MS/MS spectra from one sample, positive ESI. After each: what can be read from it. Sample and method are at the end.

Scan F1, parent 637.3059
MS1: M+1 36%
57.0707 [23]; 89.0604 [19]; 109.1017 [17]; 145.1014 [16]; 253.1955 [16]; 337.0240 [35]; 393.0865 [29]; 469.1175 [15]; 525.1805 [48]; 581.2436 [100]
[M+H]+ of C33H50O8P2; best candidate, uncertain: CC(C)(C)c1ccc(OP2(=O)OCC3(CO2)COP(=O)(Oc2ccc(C(C)(C)C)cc2C(C)(C)C)OC3)c(C(C)(C)C)c1. A better scan would help confirm this. Retention 368 s.
Chance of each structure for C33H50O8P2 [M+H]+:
- CC(C)(C)c1ccc(OP2(=O)OCC3(CO2)COP(=O)(Oc2ccc(C(C)(C)C)cc2C(C)(C)C)OC3)c(C(C)(C)C)c1 0.60
- not listed 0.40
Annotated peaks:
- m/z 581.2436 C29H43O8P2+
- m/z 337.0240 C11H15O8P2+
- m/z 253.1955 C19H25+
- m/z 145.1014 C11H13+
- m/z 109.1017 C8H13+
- m/z 57.0707 C4H9+

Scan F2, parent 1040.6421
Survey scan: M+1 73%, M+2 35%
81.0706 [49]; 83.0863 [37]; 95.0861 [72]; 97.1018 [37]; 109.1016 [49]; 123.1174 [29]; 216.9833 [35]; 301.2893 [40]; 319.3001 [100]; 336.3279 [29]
Small ions: 123.1174 C9H15+, 109.1016 C8H13+, 97.1018 C7H13+, 95.0861 C7H11+, 83.0863 C6H11+, 81.0706 C6H9+. No confident formula. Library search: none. Retention 375 s.

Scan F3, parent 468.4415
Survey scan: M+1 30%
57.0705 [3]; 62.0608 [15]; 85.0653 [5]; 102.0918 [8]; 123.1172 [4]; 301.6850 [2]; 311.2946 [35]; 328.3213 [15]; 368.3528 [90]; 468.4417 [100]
[M+H]+ of C29H57NO3; probably CCCCCCCCCCCCCCCCCC(=O)OCCN1C(C)(C)CC(O)CC1(C)C or a near isomer. Class: Fatty Acyls. Retention 366 s.
Chance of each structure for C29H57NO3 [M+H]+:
- CCCCCCCCCCCCCCCCCC(=O)OCCN1C(C)(C)CC(O)CC1(C)C 0.72
- not listed 0.28
Annotated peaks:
- m/z 468.4417 C29H58NO3+ precursor
- m/z 368.3528 C23H46NO2+
- m/z 328.3213 C20H42NO2+
- m/z 123.1172 C9H15+
- m/z 102.0918 C5H12NO+
- m/z 85.0653 C5H9O+
- m/z 62.0608 C2H8NO+

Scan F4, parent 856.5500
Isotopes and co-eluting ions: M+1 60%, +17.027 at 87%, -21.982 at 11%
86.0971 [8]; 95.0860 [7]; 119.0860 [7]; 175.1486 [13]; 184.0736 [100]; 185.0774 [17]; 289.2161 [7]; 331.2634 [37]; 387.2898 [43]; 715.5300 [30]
Small ions: 119.0860 C9H11+, 95.0860 C7H11+, 86.0971 C5H12N+. No confident formula. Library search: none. Retention 364 s.

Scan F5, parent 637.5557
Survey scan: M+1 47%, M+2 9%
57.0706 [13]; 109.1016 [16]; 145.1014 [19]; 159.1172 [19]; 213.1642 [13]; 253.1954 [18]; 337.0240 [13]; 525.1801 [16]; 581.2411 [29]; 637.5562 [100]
Tentative composition C43H73O3+. Another ion of the same compound would help confirm this. Retention 377 s.
Annotated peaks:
- m/z 637.5562 C43H73O3+ precursor
- m/z 253.1954 C19H25+
- m/z 213.1642 C16H21+
- m/z 159.1172 C12H15+
- m/z 145.1014 C11H13+
- m/z 109.1016 C8H13+
- m/z 57.0706 C4H9+

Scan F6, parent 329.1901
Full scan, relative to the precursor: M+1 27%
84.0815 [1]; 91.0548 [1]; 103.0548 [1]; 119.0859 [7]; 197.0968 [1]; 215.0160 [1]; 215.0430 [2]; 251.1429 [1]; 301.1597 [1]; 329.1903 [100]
Mass differences fit C2H4 to 301.1597, C6H6 to 251.1429. Small ions: 119.0859 C9H11+, 103.0548 C8H7+, 91.0548 C7H7+, 84.0815 C5H10N+. Possible markers: 91.0548 (benzyl or tropylium). Ranked ion formulas (unconfirmed): C16H29N2O3S+ 0.13. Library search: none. Retention 375 s.

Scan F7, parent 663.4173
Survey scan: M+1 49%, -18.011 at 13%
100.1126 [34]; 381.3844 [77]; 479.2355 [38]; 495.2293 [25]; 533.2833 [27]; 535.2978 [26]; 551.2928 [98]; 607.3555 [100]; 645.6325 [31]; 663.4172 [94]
Mass differences fit C4H8 to 607.3555. Small ions: 100.1126 C6H14N+. Ranked ion formulas (unconfirmed): C43H55N2O4+ 0.11. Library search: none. Retention 366 s.

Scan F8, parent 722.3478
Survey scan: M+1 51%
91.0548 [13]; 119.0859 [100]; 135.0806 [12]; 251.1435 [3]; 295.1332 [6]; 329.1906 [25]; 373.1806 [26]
[M+NH4]+ of C47H44O6; best candidate, uncertain: CC(C)(c1ccccc1)c1ccc(OC(=O)Oc2ccc(C(C)(C)c3ccc(OC(=O)Oc4ccc(C(C)(C)c5ccccc5)cc4)cc3)cc2)cc1. Retention 379 s.
Chance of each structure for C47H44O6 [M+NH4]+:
- CC(C)(c1ccccc1)c1ccc(OC(=O)Oc2ccc(C(C)(C)c3ccc(OC(=O)Oc4ccc(C(C)(C)c5ccccc5)cc4)cc3)cc2)cc1 0.56
- not listed 0.44
Annotated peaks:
- m/z 373.1806 C25H25O3+
- m/z 329.1906 C24H25O+
- m/z 295.1332 C19H19O3+
- m/z 135.0806 C9H11O+
- m/z 119.0859 C9H11+
- m/z 91.0548 C7H7+

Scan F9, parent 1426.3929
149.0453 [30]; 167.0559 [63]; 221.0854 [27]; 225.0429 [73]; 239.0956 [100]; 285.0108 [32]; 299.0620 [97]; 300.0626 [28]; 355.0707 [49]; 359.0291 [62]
Small ions: 149.0453 C5H9O5+. No confident formula. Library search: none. Retention 369 s.

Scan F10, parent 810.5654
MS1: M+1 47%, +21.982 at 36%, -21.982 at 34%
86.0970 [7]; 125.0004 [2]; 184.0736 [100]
Tentative composition C45H81NO9P+. Retention 365 s.
Annotated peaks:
- m/z 184.0736 C5H15NO4P+
- m/z 86.0970 C5H12N+

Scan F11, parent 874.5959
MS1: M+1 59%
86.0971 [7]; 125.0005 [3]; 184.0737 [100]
Probably PC 42:8;O, C50H84NO9P, as [M+H]+. Retention 366 s.
Annotated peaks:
- m/z 184.0737 C5H15NO4P+
- m/z 86.0971 C5H12N+

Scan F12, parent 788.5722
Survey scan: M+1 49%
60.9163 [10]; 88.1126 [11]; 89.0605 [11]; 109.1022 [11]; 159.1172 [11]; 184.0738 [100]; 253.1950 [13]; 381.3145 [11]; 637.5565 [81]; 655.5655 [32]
Small ions: 159.1172 C12H15+, 109.1022 C8H13+, 89.0605 C4H9O2+, 88.1126 C5H14N+. No confident formula. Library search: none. Retention 378 s.

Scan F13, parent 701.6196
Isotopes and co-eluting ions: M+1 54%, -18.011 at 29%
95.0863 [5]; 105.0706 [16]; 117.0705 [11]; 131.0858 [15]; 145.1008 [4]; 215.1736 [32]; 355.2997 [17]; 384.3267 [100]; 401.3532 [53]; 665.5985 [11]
Tentative composition C44H81N2O4+. Class: Fatty Acyls. Retention 368 s.
Chance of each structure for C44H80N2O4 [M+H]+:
- CCCCCCC(O)CCCCCCCCCCC(=O)NCc1cccc(CNC(=O)CCCCCCCCCCC(O)CCCCCC)c1 0.43
- not listed 0.57
Annotated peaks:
- m/z 665.5985 C44H77N2O2+
- m/z 401.3532 C26H45N2O+
- m/z 384.3267 C26H42NO+
- m/z 131.0858 C10H11+
- m/z 117.0705 C9H9+
- m/z 105.0706 C8H9+
- m/z 95.0863 C7H11+

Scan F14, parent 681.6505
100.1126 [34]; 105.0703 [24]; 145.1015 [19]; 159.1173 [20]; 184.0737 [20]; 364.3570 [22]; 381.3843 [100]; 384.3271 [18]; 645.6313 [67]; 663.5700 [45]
C42H85N2O4+; most likely C42H84N2O4 as [M+H]+. No structure assigned. The spectrum may be mixed. Retention 372 s.
Chance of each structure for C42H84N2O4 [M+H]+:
- CCCCCCC(O)CCCCCCCCCCC(=O)NCCCCCCNC(=O)CCCCCCCCCCC(O)CCCCCC 0.21
- not listed 0.79
Annotated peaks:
- m/z 645.6313 C42H81N2O2+
- m/z 381.3843 C24H49N2O+
- m/z 184.0737 C9H12O4+•
- m/z 159.1173 C12H15+
- m/z 145.1015 C11H13+
- m/z 105.0703 C8H9+
- m/z 100.1126 C6H14N+

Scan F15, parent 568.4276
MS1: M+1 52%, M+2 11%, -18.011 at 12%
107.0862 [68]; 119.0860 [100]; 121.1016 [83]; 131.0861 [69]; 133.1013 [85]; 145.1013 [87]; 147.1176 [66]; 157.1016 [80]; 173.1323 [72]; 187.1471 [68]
Small ions: 157.1016 C12H13+, 147.1176 C11H15+, 145.1013 C11H13+, 133.1013 C10H13+, 131.0861 C10H11+, 121.1016 C9H13+, 119.0860 C9H11+, 107.0862 C8H11+. No confident formula. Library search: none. Retention 378 s.

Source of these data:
Source: Danio rerio
Instrument: Thermo Q Exactive HF-X Orbitrap
Method: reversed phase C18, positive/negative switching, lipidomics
Time: 4 weeks
Genotype: wild type
Material: muscle
Sample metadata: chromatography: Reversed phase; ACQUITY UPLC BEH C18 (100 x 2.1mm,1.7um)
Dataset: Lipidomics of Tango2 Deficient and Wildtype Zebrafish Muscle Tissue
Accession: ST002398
